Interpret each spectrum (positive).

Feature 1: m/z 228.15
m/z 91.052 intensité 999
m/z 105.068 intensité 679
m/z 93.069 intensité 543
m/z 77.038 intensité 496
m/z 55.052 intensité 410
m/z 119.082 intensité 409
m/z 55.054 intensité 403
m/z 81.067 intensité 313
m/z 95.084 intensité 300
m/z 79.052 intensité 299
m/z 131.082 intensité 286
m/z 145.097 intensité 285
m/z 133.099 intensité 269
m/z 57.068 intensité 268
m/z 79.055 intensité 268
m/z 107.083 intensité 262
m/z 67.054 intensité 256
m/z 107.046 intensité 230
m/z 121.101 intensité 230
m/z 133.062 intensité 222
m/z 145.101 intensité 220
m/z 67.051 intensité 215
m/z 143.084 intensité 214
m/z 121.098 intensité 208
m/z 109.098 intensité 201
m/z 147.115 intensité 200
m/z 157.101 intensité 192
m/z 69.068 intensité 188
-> By mass alone: 121.098 C4H13N2O2+, 77.038 C6H5+, 55.054 C4H7+. Retention time: 28.7 min.

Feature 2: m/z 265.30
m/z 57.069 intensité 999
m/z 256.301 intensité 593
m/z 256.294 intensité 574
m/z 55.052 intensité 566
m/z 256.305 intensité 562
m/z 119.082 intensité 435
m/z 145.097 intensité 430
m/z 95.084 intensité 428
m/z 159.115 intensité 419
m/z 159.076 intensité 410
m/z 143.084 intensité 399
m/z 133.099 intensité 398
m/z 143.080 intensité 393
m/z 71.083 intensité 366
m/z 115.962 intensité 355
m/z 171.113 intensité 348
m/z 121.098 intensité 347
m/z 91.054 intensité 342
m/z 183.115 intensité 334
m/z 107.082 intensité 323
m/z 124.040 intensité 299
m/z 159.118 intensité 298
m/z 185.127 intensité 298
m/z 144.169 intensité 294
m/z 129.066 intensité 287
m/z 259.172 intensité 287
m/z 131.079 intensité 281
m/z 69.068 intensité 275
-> Unknown. Retention time: 28.7 min.

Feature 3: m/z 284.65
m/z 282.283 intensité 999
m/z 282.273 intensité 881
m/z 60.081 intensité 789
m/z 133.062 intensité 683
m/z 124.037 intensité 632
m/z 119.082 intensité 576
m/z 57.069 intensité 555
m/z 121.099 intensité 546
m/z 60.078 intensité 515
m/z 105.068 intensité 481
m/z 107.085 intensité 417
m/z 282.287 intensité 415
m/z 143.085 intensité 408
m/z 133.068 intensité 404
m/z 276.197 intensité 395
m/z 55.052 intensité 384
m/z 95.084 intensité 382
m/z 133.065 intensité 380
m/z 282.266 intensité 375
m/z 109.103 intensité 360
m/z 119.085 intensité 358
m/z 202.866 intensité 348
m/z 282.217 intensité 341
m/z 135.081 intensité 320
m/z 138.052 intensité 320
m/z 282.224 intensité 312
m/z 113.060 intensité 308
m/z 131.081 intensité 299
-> By mass alone: 60.081 C3H10N+. Retention time: 28.7 min.

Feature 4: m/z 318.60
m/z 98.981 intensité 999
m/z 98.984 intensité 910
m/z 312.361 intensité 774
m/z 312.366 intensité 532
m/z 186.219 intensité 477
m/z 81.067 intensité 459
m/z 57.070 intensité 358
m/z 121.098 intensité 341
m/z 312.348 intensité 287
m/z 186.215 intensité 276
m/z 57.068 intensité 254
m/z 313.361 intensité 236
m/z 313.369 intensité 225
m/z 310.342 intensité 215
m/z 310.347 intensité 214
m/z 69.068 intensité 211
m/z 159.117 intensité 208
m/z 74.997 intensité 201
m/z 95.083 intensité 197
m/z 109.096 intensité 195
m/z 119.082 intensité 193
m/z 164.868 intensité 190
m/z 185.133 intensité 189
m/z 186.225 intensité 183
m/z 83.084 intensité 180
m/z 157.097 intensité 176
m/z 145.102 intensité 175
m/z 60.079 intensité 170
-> By mass alone: 57.070 C4H9+. Retention time: 28.7 min.

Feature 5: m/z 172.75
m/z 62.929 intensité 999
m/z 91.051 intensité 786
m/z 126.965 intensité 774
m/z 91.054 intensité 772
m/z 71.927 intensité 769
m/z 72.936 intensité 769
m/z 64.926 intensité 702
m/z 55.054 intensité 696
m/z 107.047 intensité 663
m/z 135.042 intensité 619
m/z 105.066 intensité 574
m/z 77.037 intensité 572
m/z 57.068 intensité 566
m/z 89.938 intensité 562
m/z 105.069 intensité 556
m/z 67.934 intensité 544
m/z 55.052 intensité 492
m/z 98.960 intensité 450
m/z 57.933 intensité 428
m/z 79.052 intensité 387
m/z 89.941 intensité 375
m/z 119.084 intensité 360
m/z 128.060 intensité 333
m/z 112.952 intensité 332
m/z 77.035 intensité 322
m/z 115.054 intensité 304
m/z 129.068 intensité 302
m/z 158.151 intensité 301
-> No confident match or formula. Retention time: 28.7 min.

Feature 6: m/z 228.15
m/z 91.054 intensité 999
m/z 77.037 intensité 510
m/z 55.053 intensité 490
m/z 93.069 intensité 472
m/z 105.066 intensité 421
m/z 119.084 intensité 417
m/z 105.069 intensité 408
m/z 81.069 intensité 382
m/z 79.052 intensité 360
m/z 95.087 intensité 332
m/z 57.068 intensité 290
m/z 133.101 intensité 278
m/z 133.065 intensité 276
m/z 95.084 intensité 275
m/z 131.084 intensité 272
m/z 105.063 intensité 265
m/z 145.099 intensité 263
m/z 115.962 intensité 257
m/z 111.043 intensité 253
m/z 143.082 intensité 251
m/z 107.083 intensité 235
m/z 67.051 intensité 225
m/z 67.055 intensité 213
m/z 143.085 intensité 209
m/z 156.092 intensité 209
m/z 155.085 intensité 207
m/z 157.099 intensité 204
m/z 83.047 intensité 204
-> By mass alone: 155.085 C12H11+, 143.085 C11H11+. Retention time: 28.7 min.

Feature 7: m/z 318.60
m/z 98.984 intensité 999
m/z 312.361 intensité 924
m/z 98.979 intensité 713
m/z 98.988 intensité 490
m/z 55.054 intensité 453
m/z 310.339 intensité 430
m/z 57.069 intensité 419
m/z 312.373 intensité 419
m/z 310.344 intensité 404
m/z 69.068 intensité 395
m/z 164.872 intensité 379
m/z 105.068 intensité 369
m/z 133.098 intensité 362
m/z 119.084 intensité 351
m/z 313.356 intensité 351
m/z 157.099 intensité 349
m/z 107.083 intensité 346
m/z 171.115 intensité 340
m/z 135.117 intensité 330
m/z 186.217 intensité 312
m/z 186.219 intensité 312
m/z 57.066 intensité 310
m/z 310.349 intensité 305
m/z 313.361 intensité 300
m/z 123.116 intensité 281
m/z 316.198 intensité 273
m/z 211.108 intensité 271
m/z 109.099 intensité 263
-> By mass alone: 55.054 C4H7+. Retention time: 28.7 min.

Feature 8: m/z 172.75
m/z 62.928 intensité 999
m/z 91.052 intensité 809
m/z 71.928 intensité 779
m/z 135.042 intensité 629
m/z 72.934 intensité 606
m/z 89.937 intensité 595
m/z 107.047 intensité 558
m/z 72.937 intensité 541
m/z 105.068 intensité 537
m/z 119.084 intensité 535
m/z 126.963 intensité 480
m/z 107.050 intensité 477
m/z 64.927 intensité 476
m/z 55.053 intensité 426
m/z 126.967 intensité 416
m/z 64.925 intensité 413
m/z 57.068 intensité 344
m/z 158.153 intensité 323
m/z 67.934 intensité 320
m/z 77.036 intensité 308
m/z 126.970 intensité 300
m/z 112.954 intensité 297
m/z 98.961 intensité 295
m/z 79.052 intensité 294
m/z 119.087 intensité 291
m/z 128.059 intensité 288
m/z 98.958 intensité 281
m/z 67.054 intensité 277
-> No annotation. Retention time: 28.7 min.

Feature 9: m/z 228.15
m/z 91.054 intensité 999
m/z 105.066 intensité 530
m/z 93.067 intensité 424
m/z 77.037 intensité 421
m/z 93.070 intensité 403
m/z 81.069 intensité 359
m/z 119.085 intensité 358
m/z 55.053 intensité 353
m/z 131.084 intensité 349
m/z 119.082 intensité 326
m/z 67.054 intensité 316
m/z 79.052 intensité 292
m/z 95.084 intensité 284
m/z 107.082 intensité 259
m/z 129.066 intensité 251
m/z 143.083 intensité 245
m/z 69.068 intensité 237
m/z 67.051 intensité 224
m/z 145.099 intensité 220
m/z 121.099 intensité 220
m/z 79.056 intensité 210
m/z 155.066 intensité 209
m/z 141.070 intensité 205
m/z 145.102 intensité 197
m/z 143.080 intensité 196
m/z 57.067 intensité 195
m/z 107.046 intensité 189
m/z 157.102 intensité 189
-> By mass alone: 141.070 C11H9+, 119.085 C9H11+, 107.082 C3H11N2O2+, 93.070 C7H9+. Retention time: 28.7 min.

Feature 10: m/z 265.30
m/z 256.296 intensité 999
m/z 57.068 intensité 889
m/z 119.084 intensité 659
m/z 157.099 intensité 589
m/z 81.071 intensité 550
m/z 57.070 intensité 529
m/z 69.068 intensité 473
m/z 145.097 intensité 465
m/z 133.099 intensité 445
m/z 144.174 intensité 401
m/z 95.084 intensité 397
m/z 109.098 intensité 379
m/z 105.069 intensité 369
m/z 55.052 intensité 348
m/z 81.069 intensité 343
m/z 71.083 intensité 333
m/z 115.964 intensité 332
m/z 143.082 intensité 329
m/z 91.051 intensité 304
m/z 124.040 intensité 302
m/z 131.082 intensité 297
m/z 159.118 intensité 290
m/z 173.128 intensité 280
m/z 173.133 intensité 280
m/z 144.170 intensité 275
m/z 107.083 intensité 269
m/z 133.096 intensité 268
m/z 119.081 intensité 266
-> By mass alone: 57.070 C4H9+. Retention time: 28.7 min.

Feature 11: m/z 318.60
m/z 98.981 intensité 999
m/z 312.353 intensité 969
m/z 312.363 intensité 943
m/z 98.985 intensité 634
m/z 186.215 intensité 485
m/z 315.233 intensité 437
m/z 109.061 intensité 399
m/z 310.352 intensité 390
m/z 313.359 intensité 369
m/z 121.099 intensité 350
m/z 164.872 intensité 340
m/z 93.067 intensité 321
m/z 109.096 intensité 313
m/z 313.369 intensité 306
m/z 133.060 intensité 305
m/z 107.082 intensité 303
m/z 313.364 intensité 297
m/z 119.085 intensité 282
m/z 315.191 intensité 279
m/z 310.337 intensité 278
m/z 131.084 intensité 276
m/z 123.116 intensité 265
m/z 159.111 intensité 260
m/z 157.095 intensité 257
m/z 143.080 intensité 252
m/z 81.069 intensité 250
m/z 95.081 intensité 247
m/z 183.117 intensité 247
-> By mass alone: 107.082 C3H11N2O2+. Retention time: 28.7 min.

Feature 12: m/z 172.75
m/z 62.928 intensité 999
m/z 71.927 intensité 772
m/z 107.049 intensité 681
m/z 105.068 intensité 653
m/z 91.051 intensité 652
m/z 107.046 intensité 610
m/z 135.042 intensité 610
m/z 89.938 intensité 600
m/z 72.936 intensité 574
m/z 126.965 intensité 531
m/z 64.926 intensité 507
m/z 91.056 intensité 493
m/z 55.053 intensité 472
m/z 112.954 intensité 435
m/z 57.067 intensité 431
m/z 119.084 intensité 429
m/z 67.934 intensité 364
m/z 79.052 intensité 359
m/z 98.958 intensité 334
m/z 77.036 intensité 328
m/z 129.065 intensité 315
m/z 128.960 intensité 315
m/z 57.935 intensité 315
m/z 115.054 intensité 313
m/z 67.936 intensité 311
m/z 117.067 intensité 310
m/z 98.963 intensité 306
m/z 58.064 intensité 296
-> Unknown. Retention time: 28.7 min.

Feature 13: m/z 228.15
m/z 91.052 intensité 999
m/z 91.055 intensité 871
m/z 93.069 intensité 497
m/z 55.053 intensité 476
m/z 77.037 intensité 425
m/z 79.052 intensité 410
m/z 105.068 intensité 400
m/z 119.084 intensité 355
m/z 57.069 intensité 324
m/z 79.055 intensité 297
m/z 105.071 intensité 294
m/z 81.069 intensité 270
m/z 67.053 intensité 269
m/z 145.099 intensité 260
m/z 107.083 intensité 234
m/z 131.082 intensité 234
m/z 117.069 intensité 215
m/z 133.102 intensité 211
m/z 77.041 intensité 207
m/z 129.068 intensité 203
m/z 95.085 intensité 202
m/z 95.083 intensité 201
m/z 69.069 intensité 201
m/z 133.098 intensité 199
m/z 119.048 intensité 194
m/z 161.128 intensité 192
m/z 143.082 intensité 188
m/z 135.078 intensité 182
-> By mass alone: 95.085 C7H11+. Retention time: 28.7 min.

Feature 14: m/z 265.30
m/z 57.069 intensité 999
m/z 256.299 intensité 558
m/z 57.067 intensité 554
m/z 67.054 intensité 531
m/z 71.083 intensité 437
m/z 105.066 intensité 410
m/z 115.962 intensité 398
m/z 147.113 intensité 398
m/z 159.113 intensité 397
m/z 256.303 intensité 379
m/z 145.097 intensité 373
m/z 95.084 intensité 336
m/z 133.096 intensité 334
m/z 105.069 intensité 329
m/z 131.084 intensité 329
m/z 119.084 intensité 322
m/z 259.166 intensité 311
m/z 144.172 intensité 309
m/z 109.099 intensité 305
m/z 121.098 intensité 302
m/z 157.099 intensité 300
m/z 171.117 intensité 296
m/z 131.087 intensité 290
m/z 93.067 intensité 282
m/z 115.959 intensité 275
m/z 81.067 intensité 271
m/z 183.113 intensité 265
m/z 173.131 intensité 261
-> Unknown. Retention time: 28.7 min.

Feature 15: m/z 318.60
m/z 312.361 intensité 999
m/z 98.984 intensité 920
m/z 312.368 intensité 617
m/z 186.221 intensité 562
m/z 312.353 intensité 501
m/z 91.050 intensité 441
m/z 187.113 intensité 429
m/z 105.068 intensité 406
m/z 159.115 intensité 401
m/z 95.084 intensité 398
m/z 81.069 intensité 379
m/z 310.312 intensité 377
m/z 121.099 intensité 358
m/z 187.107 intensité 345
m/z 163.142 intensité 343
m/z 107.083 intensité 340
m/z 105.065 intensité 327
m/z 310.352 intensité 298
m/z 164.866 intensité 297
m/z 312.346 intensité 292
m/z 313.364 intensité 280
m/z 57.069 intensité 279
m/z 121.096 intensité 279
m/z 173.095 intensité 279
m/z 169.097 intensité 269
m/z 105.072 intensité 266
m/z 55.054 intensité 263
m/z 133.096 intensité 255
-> By mass alone: 55.054 C4H7+. Retention time: 28.7 min.

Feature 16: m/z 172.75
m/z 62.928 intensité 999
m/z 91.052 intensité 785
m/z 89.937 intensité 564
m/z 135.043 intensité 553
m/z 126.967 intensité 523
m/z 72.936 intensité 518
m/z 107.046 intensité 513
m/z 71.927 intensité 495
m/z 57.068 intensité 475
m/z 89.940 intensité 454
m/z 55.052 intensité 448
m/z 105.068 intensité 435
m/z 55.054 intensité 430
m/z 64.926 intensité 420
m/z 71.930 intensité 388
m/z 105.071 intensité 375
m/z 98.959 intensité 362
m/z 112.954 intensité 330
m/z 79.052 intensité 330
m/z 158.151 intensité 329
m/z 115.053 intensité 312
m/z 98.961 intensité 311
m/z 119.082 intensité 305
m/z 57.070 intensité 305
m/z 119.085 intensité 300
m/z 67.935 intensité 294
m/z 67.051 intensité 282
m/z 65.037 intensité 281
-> Unassigned. Retention time: 28.7 min.

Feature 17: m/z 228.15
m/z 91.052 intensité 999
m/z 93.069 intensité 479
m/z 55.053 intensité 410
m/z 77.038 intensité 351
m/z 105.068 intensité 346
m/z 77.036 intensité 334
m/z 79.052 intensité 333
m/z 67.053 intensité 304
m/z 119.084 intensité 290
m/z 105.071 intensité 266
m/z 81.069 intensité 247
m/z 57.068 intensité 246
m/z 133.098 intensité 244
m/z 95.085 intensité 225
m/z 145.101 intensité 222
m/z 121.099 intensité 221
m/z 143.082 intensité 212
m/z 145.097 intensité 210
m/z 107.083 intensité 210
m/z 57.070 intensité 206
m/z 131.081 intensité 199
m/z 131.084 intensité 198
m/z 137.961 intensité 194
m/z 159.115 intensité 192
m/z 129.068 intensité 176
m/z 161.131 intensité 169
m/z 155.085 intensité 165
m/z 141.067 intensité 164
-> By mass alone: 155.085 C12H11+, 95.085 C7H11+, 77.038 C6H5+, 57.070 C4H9+. Retention time: 28.7 min.

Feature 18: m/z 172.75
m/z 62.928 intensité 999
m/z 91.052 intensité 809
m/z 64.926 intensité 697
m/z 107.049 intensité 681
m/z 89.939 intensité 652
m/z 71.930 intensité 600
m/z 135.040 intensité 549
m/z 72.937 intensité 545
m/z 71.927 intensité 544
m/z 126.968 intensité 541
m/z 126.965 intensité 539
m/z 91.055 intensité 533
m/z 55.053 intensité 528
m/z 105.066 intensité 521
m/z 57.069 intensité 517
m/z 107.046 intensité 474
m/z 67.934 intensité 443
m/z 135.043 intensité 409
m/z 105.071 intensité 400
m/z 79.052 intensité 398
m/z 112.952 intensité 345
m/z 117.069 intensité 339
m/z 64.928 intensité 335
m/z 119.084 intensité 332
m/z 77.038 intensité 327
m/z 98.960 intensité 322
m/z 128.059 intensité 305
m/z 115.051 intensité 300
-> No annotation. Retention time: 28.7 min.

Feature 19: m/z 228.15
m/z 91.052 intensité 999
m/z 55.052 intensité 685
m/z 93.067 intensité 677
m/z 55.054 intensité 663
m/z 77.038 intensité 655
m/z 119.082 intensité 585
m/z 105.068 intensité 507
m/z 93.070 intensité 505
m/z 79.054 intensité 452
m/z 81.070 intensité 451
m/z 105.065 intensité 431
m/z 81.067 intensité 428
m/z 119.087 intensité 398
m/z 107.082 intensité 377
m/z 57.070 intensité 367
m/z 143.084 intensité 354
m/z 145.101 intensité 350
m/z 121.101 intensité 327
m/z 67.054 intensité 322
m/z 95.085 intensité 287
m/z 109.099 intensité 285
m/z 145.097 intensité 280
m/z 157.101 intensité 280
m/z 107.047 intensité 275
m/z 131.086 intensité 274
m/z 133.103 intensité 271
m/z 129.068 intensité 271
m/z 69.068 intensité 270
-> By mass alone: 131.086 C10H11+, 107.082 C3H11N2O2+, 95.085 C7H11+, 93.070 C7H9+, 81.070 C6H9+, 77.038 C6H5+, 57.070 C4H9+, 55.054 C4H7+. Retention time: 28.7 min.

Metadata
Study organism: Water
Material: drinking water passive sampler extract
Method: in-house method, reversed-phase LC-HRMS
